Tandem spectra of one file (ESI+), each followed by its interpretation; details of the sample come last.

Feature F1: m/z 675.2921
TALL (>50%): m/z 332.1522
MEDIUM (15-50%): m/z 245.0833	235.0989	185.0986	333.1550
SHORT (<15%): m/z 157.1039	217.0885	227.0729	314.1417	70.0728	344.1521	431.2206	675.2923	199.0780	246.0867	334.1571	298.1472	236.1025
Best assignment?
Best ion formula, uncertain: C27H43N6O14+. This scan alone may not settle the call. tR 157 s.

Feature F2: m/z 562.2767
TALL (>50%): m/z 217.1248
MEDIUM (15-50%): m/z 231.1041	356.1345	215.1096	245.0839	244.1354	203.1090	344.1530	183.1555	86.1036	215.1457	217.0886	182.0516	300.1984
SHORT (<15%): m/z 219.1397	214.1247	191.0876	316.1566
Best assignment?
Ion C23H40N5O11+, likely [M+H]+ of C23H39N5O11; structure open. This scan alone may not settle the call. tR 158 s.
Assigned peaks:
- 191.0876 = C15H11+
- 203.1090 = C13H15O2+
- 214.1247 = C14H16NO+
- 217.1248 = C14H17O2+
- 219.1397 = C14H19O2+
- 244.1354 = C15H18NO2+
- 300.1984 = C19H26NO2+
- 344.1530 = C12H26NO10+
- 356.1345 = C16H22NO8+

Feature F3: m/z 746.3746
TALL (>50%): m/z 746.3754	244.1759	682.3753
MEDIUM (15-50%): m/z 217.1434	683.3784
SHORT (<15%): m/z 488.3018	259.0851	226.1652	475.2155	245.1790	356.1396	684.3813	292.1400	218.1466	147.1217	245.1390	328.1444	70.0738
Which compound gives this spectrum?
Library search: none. No confident formula. tR 179 s.

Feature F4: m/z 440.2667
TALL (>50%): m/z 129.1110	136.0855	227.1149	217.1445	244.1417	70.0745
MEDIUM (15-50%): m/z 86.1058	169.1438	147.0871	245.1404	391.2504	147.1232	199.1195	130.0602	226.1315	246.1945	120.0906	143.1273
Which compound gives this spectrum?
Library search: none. No confident formula. Low-mass fragments fit 147.1232 C5H15N4O+. tR 188 s.

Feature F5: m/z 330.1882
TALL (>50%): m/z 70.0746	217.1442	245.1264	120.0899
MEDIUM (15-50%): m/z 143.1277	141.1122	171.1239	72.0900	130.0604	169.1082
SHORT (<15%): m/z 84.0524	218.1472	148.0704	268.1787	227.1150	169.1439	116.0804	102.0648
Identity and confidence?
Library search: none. No confident formula. Low-mass fragments fit 143.1277 C6H15N4+, 116.0804 C4H10N3O+, 102.0648 C3H8N3O+. tR 194 s.

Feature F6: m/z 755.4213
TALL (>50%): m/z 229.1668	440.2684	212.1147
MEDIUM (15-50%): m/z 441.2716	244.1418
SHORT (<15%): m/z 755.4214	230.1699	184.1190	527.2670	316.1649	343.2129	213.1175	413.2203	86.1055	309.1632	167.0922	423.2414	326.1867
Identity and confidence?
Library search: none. No confident formula. tR 195 s.

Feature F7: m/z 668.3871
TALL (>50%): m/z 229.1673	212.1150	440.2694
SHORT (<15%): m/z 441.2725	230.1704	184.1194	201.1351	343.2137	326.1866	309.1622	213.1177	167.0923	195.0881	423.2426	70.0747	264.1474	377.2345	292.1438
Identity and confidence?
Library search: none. No confident formula. tR 197 s.

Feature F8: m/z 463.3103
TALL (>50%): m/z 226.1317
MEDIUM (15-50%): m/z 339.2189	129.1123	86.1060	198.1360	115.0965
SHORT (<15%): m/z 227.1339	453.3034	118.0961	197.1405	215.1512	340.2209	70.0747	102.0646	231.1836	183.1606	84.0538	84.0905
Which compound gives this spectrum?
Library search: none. No confident formula. Low-mass fragments fit 129.1123 C5H13N4+, 118.0961 C4H12N3O+, 115.0965 C4H11N4+. tR 202 s.

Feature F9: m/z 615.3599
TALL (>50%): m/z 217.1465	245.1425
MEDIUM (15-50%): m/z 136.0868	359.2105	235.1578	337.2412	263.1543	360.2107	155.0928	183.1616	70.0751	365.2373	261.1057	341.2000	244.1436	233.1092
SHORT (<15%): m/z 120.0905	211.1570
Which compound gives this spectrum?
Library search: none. No confident formula. tR 206 s.

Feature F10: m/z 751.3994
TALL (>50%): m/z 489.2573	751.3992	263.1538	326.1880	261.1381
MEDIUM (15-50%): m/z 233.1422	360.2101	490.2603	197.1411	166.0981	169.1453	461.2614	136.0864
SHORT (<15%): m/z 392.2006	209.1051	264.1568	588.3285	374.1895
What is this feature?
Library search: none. No confident formula. tR 206 s.

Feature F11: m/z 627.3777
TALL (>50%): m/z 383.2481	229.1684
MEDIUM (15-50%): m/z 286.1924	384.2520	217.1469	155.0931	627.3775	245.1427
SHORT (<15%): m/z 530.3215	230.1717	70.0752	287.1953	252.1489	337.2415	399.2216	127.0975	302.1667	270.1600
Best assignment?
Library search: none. Ranked ion formulas (unconfirmed): C34H51N4O7+ 0.10. tR 207 s.

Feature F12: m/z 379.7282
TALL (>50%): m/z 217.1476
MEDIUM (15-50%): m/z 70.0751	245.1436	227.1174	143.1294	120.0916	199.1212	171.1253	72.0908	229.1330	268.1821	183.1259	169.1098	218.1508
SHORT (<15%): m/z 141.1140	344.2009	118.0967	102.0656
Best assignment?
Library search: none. No confident formula. Low-mass fragments fit 118.0967 C4H12N3O+. tR 209 s.

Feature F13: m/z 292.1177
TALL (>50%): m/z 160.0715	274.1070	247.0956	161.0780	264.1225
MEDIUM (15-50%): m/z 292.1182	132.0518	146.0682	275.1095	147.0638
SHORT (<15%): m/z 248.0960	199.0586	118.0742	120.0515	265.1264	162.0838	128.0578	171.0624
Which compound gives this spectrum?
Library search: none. No confident formula. Precursor loses H2O to 274.1070, CO to 264.1225, CH3NO to 247.0956. tR 238 s.

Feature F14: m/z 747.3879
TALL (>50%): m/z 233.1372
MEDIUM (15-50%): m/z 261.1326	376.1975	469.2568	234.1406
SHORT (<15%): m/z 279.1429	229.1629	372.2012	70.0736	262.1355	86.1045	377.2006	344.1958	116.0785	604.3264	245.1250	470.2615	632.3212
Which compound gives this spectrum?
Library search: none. No confident formula. tR 243 s.

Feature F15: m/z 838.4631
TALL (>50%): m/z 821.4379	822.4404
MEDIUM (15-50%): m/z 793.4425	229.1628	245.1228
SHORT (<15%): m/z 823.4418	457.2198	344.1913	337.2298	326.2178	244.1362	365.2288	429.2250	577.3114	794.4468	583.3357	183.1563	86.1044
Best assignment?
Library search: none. No confident formula. Precursor loses NH3 to 821.4379, CH3NO to 793.4425. tR 254 s.

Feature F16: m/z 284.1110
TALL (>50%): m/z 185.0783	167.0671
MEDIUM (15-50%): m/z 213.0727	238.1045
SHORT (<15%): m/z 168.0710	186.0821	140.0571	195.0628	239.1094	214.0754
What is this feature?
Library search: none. Ranked ion formulas (unconfirmed): C11H19NNaO6+ 0.20. Precursor loses CH2O2 to 238.1045. tR 272 s.

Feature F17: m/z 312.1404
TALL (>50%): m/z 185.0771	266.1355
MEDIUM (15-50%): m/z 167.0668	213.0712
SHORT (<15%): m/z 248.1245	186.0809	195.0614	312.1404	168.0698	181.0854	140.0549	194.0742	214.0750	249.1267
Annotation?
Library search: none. No confident formula. Precursor loses CH2O2 to 266.1355, CH2O2 + H2O to 248.1245. tR 310 s.

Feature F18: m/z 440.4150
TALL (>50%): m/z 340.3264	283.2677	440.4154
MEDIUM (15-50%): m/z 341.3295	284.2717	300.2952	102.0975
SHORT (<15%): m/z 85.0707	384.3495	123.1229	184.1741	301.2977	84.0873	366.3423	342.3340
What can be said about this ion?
Best ion formula, uncertain: C27H54NO3+. This scan alone may not settle the call. Some main peaks are unassigned, so the spectrum may be mixed. tR 357 s.

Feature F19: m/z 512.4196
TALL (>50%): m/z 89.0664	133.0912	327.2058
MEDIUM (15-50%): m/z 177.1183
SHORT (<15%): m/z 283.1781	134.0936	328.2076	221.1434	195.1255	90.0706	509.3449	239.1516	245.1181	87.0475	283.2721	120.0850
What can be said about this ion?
Best ion formula, uncertain: C26H58NO8+. This scan alone may not settle the call. Some main peaks are unassigned, so the spectrum may be mixed. tR 372 s.

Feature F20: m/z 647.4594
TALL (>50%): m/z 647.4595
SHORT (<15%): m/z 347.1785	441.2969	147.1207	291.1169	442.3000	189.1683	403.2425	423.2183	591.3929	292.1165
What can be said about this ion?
[M+H]+ of C42H63O3P; best candidate, uncertain: Irgafos 168, CC(C)(C)c1ccc(OP(Oc2ccc(C(C)(C)C)cc2C(C)(C)C)Oc2ccc(C(C)(C)C)cc2C(C)(C)C)c(C(C)(C)C)c1. Likely class: Benzene and substituted derivatives. tR 427 s.
Structure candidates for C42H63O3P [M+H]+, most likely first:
- Irgafos 168, CC(C)(C)c1ccc(OP(Oc2ccc(C(C)(C)C)cc2C(C)(C)C)Oc2ccc(C(C)(C)C)cc2C(C)(C)C)c(C(C)(C)C)c1, p=0.59
- tris(3,5-ditert-butylphenyl) phosphite, CC(C)(C)c1cc(OP(Oc2cc(C(C)(C)C)cc(C(C)(C)C)c2)Oc2cc(C(C)(C)C)cc(C(C)(C)C)c2)cc(C(C)(C)C)c1, p=0.04
- not listed, p=0.37
Assigned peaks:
- 403.2425 = C24H36O3P+
- 591.3929 = C38H56O3P+ (loss of C4H8)
- 647.4595 = precursor

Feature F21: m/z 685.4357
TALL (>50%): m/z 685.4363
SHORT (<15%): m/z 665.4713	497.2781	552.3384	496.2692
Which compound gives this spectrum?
Best ion formula, uncertain: C42H63NaO4P+. Another ion of the same compound would help confirm this. tR 476 s.

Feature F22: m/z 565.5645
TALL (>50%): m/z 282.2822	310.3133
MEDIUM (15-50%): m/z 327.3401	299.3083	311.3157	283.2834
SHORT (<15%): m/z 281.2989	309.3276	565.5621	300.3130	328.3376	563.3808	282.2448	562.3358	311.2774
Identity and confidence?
Likely N-[2-(hexadecanoylamino)ethyl]octadecanamide, CCCCCCCCCCCCCCCCCC(=O)NCCNC(=O)CCCCCCCCCCCCCCC or a close isomer (C36H72N2O2, [M+H]+). tR 480 s.
Structure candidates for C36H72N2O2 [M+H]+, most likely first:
- N-[2-(hexadecanoylamino)ethyl]octadecanamide, CCCCCCCCCCCCCCCCCC(=O)NCCNC(=O)CCCCCCCCCCCCCCC, p=0.73
- not listed, p=0.27
Assigned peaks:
- 282.2448 = C17H32NO2+
- 282.2822 = C18H36NO+
- 299.3083 = C18H39N2O+
- 309.3276 = C20H41N2+
- 310.3133 = C20H40NO+
- 327.3401 = C20H43N2O+
- 565.5621 = precursor

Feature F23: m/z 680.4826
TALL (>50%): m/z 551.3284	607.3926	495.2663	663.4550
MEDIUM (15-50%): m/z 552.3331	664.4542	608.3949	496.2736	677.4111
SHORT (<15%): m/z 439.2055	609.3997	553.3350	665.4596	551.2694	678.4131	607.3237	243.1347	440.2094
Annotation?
Best ion formula, uncertain: C42H67NO4P+. tR 488 s.
Assigned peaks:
- 439.2055 = C26H32O4P+
- 495.2663 = C30H40O4P+ (loss of C12H27N)
- 551.3284 = C34H48O4P+ (loss of C8H19N)
- 607.3926 = C38H56O4P+ (loss of C4H11N)
- 663.4550 = C42H64O4P+ (loss of NH3)
- 664.4542 = C41H63NO4P+ (loss of CH4)

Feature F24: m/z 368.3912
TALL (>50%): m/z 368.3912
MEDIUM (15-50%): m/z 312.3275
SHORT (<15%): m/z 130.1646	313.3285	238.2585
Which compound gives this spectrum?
The ion is C24H50NO+. tR 507 s.

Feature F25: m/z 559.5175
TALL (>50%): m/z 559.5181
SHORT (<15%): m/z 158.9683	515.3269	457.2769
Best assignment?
Likely inorganic or metal-containing ion. This scan alone may not settle the call. tR 558 s.

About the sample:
Organism or sample type: Staphylococcus aureus
Acquired on: maXis
Preparation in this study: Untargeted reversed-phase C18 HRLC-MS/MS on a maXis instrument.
This injection: method: RP-C18 untargeted LC-MS/MS, maXis; medium: RPMI
Title: UCSD U01 iARM Set01 COM01 RPMI Metabolomics Untargeted RP-C18
Keywords: UCSD U01
